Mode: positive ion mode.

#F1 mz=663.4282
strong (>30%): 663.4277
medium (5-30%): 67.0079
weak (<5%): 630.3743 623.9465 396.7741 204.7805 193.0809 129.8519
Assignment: Ion formula probably C32H64NaO12+. Another ion of the same compound would help confirm this. Eluted at 699 s.

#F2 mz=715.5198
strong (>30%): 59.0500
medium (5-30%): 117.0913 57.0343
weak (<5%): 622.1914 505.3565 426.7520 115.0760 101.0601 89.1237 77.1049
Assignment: [M+H]+ of C36H74O13, probably PPG (12), CC(O)COC(C)COC(C)COC(C)COC(C)COC(C)COC(C)COC(C)COC(C)COC(C)COC(C)COC(C)CO. Estimated probability 0.89. Eluted at 701 s.
Assigned peaks: m/z 57.0343 C3H5O+ | m/z 59.0500 C3H7O+ | m/z 101.0601 C5H9O2+ | m/z 117.0913 C6H13O2+
Possible structures for C36H74O13 [M+H]+ (probability): PPG (12), CC(O)COC(C)COC(C)COC(C)COC(C)COC(C)COC(C)COC(C)COC(C)COC(C)COC(C)COC(C)CO 89% | none of these 11%

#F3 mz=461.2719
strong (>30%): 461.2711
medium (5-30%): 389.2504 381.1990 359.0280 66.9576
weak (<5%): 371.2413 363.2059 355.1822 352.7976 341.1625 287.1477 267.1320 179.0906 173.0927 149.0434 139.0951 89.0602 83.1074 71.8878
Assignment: Ion formula probably C21H42NaO9+. The call may need more than this one scan. Eluted at 721 s.

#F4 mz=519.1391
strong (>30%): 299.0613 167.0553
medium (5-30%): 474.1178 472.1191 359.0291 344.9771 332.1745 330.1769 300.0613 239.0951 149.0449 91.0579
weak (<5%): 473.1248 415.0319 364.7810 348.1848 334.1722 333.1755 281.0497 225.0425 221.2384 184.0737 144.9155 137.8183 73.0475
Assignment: Reads as siloxane background ion. Estimated probability 0.95. Eluted at 717 s.

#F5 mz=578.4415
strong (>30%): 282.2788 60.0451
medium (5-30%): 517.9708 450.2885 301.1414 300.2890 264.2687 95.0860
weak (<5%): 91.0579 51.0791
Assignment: By mass alone: 95.0860 C7H11+, 60.0451 C2H6NO+. No formula scored well. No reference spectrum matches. Eluted at 720 s.

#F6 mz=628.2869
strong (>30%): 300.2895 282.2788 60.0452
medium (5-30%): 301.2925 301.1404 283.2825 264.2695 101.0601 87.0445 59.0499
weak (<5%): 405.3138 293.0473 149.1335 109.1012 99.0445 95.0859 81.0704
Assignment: By mass alone: 101.0601 C5H9O2+, 87.0445 C4H7O2+. No formula scored well. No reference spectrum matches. Eluted at 720 s.

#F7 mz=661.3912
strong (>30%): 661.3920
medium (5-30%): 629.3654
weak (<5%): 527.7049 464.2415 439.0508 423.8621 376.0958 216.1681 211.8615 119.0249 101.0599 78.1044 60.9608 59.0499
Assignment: Ion formula probably C35H58NaO10+. Eluted at 702 s.

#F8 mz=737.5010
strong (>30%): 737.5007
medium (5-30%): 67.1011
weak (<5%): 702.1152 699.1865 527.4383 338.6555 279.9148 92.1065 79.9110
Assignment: Ion formula C36H74NaO13+; adduct and structure open. Another ion of the same compound would help confirm this. Eluted at 708 s.

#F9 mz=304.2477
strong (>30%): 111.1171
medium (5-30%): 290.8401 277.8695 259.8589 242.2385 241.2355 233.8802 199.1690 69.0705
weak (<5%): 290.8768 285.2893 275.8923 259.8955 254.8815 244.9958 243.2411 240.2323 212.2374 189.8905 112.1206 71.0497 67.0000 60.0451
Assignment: Tentatively 2,2,4-Trimethyl-1,3-pentadienol diisobutyrate, CC(C)C(=O)OCC(C)(C)C(OC(=O)C(C)C)C(C)C (C16H30O4, [M+NH4]+). Estimated probability 0.69. Eluted at 719 s.
Assigned peaks: m/z 69.0705 C5H9+ | m/z 111.1171 C8H15+ (loss of C8H19NO4) | m/z 199.1690 C12H23O2+ (loss of C4H11NO2)
Possible structures for C16H30O4 [M+NH4]+ (probability): 2,2,4-Trimethyl-1,3-pentadienol diisobutyrate, CC(C)C(=O)OCC(C)(C)C(OC(=O)C(C)C)C(C)C 69% | (3-butanoyloxy-2,2,4-trimethylpentyl) butanoate, CCCC(=O)OCC(C)(C)C(OC(=O)CCC)C(C)C 5% | none of these 26%

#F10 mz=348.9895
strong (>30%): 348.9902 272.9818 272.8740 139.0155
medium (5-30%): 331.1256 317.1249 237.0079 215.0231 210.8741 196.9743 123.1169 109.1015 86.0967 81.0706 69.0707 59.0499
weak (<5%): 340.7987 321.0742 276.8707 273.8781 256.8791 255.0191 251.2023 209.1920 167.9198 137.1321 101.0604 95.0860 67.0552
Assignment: Ion formula C9H18Cl3NaO4P+; adduct and structure open. Eluted at 715 s.

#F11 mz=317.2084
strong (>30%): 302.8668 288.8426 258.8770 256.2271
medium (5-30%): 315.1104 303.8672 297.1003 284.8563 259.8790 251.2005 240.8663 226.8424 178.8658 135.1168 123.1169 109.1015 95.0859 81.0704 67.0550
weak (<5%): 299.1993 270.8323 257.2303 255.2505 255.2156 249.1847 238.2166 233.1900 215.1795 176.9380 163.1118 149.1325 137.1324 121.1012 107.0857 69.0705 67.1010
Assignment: By mass alone: 135.1168 C10H15+, 123.1169 C9H15+, 109.1015 C8H13+, 95.0859 C7H11+, 81.0704 C6H9+, 67.0550 C5H7+. No formula scored well. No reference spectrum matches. Eluted at 702 s.

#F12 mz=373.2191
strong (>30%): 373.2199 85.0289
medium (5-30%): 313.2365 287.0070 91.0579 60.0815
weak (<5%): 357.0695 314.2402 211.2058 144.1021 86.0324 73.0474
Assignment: By mass alone: 85.0289 C4H5O2+, 60.0815 C3H10N+. Commonly read as 85.0289 (the acylcarnitine marker), though other structures fit. No formula scored well. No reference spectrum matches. Eluted at 717 s.

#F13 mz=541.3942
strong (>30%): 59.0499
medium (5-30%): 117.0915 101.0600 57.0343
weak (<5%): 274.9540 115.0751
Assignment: [M+H]+ of C27H56O10, probably PPG (9), CC(O)COC(C)COC(C)COC(C)COC(C)COC(C)COC(C)COC(C)COC(C)CO. Estimated probability 0.71. Eluted at 713 s.
Assigned peaks: m/z 57.0343 C3H5O+ | m/z 59.0499 C3H7O+ | m/z 101.0600 C5H9O2+ | m/z 117.0915 C6H13O2+
Possible structures for C27H56O10 [M+H]+ (probability): PPG (9), CC(O)COC(C)COC(C)COC(C)COC(C)COC(C)COC(C)COC(C)COC(C)CO 71% | none of these 29%

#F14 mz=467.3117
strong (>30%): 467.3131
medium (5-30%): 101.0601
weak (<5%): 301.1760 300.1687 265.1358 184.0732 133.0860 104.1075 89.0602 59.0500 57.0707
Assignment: Formula candidates: C25H43N2O6+ (78% of fragment height). Top candidate: [M+H]+ of C25H42N2O6. Under C25H43N2O6+: peaks explained: 104.1075 C5H14NO+, 101.0601 C5H9O2+, 59.0500 C3H7O+. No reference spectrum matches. Eluted at 695 s.

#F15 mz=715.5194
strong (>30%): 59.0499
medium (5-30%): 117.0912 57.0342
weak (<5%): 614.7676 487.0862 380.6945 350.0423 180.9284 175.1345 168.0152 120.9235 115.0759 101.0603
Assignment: [M+H]+ of C36H74O13, probably PPG (12), CC(O)COC(C)COC(C)COC(C)COC(C)COC(C)COC(C)COC(C)COC(C)COC(C)COC(C)COC(C)CO. Estimated probability 0.89. Eluted at 727 s.
Assigned peaks: m/z 57.0342 C3H5O+ | m/z 59.0499 C3H7O+ | m/z 101.0603 C5H9O2+ | m/z 115.0759 C6H11O2+ | m/z 117.0912 C6H13O2+
Possible structures for C36H74O13 [M+H]+ (probability): PPG (12), CC(O)COC(C)COC(C)COC(C)COC(C)COC(C)COC(C)COC(C)COC(C)COC(C)COC(C)COC(C)CO 89% | none of these 11%

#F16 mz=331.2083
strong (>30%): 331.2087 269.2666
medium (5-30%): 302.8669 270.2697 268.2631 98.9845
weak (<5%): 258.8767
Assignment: Ion formula probably C15H32NaO6+. Another ion of the same compound would help confirm this. Some main peaks are unassigned, so the spectrum may be mixed. Eluted at 723 s.

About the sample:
Source: Bathymodiolus azoricus
Instrument: Q Exactive
Preparation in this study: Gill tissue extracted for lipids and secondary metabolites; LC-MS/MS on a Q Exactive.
Material: gill tissue
Data set: Bathymodiolus comp
Tags: metabolomics
